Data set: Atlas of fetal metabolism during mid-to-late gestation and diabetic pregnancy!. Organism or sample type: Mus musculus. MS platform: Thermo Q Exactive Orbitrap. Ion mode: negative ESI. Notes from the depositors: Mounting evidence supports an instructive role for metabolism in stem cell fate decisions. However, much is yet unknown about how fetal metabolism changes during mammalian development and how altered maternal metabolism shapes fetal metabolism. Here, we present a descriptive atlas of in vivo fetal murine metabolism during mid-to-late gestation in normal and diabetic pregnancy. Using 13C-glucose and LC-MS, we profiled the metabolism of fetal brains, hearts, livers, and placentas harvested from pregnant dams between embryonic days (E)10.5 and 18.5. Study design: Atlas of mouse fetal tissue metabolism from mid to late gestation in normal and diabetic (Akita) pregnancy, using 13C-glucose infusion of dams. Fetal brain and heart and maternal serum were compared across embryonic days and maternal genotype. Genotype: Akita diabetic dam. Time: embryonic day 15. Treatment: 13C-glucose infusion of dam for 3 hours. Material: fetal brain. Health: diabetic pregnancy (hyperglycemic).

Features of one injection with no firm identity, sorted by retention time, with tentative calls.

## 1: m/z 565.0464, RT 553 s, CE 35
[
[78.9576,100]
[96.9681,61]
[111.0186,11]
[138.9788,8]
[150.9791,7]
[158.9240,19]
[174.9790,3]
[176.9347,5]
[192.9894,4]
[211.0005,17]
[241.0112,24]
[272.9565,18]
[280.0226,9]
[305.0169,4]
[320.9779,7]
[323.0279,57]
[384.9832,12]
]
The ion is C15H23N2O17P2-. A better scan would help confirm this.

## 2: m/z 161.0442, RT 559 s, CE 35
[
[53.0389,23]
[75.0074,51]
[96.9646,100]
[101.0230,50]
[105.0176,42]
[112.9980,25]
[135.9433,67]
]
Precursor loses C2H4O2 to 101.0230. Small ions: 53.0389 C4H5-. Formula: undetermined. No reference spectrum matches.

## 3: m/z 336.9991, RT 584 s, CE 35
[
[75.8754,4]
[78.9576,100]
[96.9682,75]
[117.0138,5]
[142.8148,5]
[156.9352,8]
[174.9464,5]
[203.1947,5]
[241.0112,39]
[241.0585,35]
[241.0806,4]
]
Reads as inorganic or metal-containing ion.

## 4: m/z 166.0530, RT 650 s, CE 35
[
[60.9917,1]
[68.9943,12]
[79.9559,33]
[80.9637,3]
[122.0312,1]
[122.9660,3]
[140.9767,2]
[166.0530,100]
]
Tentative composition C7H9N3P-. May be an in-source fragment.

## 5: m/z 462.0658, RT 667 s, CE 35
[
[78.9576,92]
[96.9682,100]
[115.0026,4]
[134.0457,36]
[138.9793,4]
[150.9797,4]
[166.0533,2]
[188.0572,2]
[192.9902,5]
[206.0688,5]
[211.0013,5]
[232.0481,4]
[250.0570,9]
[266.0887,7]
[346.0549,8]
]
The ion is C14H17N5O11P-.
